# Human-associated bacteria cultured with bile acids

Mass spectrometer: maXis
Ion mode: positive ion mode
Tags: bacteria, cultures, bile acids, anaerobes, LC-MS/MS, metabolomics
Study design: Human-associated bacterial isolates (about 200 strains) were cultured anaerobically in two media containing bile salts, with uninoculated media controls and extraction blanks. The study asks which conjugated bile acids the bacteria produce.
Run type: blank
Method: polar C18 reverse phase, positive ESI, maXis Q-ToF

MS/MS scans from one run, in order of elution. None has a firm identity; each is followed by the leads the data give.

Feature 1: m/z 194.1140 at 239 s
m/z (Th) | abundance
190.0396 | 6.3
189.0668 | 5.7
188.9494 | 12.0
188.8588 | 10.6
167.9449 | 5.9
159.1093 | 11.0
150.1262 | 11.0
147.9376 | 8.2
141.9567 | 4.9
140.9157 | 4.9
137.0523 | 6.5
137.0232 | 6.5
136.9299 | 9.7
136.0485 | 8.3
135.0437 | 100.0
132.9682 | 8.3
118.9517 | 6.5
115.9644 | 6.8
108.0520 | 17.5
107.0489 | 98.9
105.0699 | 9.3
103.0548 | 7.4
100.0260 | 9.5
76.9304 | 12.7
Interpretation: No confident match or formula.

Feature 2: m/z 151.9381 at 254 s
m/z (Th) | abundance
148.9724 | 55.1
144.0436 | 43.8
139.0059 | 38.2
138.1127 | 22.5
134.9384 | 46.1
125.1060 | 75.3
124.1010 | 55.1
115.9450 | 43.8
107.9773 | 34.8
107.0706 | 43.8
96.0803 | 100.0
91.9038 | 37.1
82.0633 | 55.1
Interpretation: Not annotated.

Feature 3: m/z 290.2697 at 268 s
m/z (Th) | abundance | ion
290.2695 | 32.3 | C16H36NO3+ (precursor)
286.8573 | 3.4 | 
272.2563 | 7.0 | 
271.1282 | 4.0 | 
262.9001 | 5.6 | 
250.9447 | 5.0 | 
246.2465 | 3.3 | 
244.2113 | 3.8 | 
243.2541 | 16.4 | 
242.2482 | 100.0 | C15H32NO+ loss of CH4O2
223.9838 | 3.5 | 
219.9507 | 5.5 | 
218.1204 | 4.5 | 
214.9915 | 3.6 | 
213.0115 | 5.6 | 
210.2246 | 11.2 | 
193.1162 | 3.4 | 
173.0964 | 3.9 | 
168.8688 | 4.7 | 
137.0000 | 4.9 | 
131.9741 | 3.9 | 
130.0287 | 4.9 | 
122.0780 | 6.5 | 
119.0856 | 6.2 | 
118.0850 | 17.6 | 
89.0784 | 4.2 | 
88.0743 | 17.2 | 
84.9585 | 14.2 | 
Interpretation: The ion is C16H36NO3+. This scan alone may not settle the call.

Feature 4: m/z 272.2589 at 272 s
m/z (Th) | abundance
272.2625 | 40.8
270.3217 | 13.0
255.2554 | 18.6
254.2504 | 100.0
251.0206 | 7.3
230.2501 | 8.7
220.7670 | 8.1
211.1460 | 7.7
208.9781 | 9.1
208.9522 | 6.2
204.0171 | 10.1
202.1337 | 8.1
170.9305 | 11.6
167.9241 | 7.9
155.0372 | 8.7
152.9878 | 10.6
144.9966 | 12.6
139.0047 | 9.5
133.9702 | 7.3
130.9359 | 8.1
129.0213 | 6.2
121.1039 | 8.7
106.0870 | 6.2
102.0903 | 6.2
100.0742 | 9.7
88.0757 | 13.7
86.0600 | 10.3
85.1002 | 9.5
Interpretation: The ion is C16H34NO2+.

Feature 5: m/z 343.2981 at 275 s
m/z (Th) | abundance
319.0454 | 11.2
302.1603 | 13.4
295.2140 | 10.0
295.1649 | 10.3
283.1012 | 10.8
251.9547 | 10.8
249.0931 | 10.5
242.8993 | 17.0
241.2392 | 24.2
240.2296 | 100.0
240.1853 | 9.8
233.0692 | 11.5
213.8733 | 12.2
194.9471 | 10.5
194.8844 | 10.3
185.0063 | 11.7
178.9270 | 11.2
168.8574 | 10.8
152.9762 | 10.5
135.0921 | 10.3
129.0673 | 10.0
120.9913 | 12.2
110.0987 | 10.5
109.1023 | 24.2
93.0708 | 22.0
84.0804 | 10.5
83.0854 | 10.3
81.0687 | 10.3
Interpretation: Small ions: 93.0708 C7H9+, 84.0804 C5H10N+, 83.0854 C6H11+.

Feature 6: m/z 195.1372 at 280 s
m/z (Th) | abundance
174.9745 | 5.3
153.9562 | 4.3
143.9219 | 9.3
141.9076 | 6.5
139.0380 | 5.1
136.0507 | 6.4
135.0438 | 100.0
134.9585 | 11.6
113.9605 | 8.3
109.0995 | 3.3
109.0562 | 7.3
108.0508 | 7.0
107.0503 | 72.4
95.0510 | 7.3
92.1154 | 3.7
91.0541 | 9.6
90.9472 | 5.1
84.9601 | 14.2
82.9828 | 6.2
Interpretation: Ion formula probably C12H19O2+. This scan alone may not settle the call. Much of the strong signal is not assigned to this ion.

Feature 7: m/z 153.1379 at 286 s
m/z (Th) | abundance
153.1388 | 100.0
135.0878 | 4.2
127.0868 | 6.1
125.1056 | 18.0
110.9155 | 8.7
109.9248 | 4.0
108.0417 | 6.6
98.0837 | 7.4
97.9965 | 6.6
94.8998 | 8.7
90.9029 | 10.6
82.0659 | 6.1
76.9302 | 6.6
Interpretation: Ion formula probably C9H17N2+. This scan alone may not settle the call.

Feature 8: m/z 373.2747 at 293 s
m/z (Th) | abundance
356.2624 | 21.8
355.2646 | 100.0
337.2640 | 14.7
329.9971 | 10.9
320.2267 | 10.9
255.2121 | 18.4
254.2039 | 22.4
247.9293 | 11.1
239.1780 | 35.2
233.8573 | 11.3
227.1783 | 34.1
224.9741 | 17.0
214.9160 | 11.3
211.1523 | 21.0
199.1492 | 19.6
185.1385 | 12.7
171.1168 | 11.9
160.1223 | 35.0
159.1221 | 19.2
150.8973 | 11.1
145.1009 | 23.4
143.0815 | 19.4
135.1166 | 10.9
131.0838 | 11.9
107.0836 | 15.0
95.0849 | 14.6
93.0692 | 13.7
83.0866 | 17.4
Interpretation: The ion is C24H37O3+.

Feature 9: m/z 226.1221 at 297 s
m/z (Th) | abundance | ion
211.9955 | 8.1 | 
210.8987 | 5.9 | 
210.0108 | 8.6 | 
194.9088 | 8.4 | 
189.0417 | 5.3 | 
183.1704 | 6.9 | 
182.9992 | 7.6 | 
166.0797 | 5.5 | 
165.9957 | 7.6 | 
158.9975 | 8.1 | 
145.9041 | 8.9 | 
138.9960 | 5.3 | 
136.9297 | 7.6 | 
131.9640 | 11.9 | 
118.9348 | 5.7 | 
116.9973 | 6.5 | 
116.9492 | 6.0 | 
113.9643 | 8.1 | 
105.9330 | 6.5 | 
100.9676 | 6.7 | 
97.9652 | 7.1 | 
95.0842 | 22.2 | 
92.0602 | 8.4 | 
91.0783 | 8.3 | 
91.0540 | 100.0 | C7H7+
90.9467 | 20.1 | 
84.9568 | 6.2 | 
84.9376 | 6.0 | 
Interpretation: The ion is C15H16NO+. This scan alone may not settle the call.

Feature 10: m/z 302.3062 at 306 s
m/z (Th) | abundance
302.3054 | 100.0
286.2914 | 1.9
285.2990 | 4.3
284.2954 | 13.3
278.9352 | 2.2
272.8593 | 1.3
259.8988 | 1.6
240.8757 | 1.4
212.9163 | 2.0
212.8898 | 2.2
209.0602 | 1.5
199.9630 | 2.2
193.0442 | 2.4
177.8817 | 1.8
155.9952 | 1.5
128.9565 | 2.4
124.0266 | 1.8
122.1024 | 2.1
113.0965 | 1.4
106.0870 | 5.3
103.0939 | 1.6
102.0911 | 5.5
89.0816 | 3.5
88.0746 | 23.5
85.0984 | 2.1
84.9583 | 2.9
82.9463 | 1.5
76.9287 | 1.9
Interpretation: The ion is C18H40NO2+.

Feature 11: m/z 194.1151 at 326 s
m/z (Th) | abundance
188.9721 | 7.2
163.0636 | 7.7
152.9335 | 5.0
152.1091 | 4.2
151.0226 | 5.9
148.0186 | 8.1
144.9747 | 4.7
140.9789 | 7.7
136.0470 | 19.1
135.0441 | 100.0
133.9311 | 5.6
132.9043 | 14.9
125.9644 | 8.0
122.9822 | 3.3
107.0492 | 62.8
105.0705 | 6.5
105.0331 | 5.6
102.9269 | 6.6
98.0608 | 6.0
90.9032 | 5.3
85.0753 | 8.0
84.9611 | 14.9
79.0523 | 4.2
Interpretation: Small ions: 98.0608 C5H8NO+, 85.0753 C4H9N2+.

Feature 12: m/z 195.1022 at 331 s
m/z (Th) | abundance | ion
179.0993 | 7.8 | 
175.0242 | 4.9 | 
167.0729 | 18.8 | 
165.0698 | 6.4 | 
159.9715 | 7.1 | 
157.0894 | 7.0 | 
149.1084 | 5.2 | 
149.0589 | 19.6 | C9H9O2+ loss of C2H6O
139.0390 | 9.6 | C7H7O3+ loss of C4H8
136.0477 | 5.0 | 
135.0446 | 75.0 | C8H7O2+ loss of C3H8O
131.9164 | 5.7 | 
122.0334 | 10.7 | 
121.0283 | 100.0 | C7H5O2+ loss of C4H10O
119.9920 | 5.9 | 
115.0090 | 4.9 | 
114.9493 | 5.6 | 
111.0470 | 5.6 | 
107.0489 | 49.6 | C7H7O+ loss of C4H8O2
105.0432 | 20.6 | 
99.9544 | 6.8 | 
97.0271 | 6.4 | 
95.0501 | 73.5 | 
91.0512 | 5.4 | 
90.0410 | 5.0 | 
84.9605 | 11.7 | 
79.0612 | 9.2 | 
77.0379 | 24.0 | C6H5+
Interpretation: C11H15O3+; most likely C11H14O3 as [M+H]+. No structure assigned. This scan alone may not settle the call.
Candidates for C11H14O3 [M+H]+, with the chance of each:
- 0.15 Butyl paraben, CCCCOC(=O)c1ccc(O)cc1
- 0.05 Isobutyl 4-hydroxybenzoate, CC(C)COC(=O)c1ccc(O)cc1
- 0.80 something else

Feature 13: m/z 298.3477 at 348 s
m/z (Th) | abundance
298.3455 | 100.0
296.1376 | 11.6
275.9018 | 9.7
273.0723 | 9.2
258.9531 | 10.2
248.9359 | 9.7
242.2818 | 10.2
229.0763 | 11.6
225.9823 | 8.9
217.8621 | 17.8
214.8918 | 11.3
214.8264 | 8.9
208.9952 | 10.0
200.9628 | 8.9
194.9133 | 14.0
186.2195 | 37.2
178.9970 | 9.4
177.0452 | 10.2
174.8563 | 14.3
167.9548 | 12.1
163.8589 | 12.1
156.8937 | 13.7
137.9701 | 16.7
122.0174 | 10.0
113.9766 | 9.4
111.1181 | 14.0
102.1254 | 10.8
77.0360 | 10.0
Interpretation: Ion formula probably C20H44N+. Much of the strong signal is not assigned to this ion.

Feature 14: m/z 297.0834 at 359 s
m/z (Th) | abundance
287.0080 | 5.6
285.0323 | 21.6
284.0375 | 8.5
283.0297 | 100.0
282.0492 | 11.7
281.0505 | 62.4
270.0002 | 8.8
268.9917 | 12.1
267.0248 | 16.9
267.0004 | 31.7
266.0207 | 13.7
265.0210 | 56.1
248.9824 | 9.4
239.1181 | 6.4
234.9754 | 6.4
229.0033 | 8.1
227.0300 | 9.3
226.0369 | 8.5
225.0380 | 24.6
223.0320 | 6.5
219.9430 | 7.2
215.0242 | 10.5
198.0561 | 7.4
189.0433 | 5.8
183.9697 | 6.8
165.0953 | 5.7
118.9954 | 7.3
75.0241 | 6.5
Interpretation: Reads as siloxane background ion. This scan alone may not settle the call.

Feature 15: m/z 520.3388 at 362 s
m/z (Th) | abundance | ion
472.0344 | 6.5 | 
460.9391 | 7.3 | 
401.1229 | 6.7 | 
396.0037 | 6.5 | 
391.1126 | 6.5 | 
391.0582 | 8.5 | 
374.9084 | 6.4 | 
362.9396 | 9.6 | 
353.1756 | 8.3 | 
324.9799 | 6.5 | 
320.9797 | 10.0 | 
317.7890 | 6.4 | 
289.0240 | 8.3 | 
270.9201 | 6.5 | 
263.1317 | 8.3 | 
257.0137 | 8.5 | 
252.9917 | 7.4 | 
236.9574 | 8.3 | 
200.9046 | 7.3 | 
194.9494 | 7.1 | 
184.0738 | 100.0 | C5H15NO4P+
182.1645 | 7.1 | 
170.0712 | 6.5 | 
160.0098 | 12.2 | 
124.9999 | 15.2 | C2H6O4P+
118.9146 | 8.7 | 
104.1105 | 6.7 | 
86.0966 | 19.8 | C5H12N+
Interpretation: A weak lead: LPC 18:2, C26H50NO7P, [M+H]+.

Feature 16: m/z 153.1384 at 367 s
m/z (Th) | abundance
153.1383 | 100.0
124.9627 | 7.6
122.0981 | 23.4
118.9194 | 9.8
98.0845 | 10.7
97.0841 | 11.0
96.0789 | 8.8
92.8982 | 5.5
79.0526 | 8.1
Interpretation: Ion formula probably C9H17N2+.

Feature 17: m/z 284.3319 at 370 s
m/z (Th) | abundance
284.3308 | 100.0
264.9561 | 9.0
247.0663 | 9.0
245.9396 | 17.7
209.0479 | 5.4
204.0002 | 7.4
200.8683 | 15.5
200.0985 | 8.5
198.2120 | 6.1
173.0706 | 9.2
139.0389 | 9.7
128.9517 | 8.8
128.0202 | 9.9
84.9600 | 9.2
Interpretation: Ion formula probably C19H42N+. This scan alone may not settle the call.

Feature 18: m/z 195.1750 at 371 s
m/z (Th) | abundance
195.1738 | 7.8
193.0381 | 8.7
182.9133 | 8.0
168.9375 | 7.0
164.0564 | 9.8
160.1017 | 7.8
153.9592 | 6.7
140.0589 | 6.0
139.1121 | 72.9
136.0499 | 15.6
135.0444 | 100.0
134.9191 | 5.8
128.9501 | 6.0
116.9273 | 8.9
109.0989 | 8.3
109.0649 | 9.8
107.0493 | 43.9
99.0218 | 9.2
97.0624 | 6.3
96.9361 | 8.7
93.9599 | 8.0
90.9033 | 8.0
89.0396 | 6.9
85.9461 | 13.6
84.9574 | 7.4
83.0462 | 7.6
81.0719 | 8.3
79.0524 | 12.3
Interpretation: The ion is C13H23O+. This scan alone may not settle the call.

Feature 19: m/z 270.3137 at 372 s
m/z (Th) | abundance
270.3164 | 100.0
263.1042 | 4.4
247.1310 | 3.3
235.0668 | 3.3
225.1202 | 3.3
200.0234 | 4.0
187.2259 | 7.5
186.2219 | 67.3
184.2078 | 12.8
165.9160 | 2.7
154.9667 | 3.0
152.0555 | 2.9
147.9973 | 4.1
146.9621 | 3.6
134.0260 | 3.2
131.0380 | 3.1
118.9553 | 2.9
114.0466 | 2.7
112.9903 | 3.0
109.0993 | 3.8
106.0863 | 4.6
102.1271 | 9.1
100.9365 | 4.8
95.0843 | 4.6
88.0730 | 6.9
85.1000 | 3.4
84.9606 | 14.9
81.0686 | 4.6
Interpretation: Small ions: 102.1271 C6H16N+.
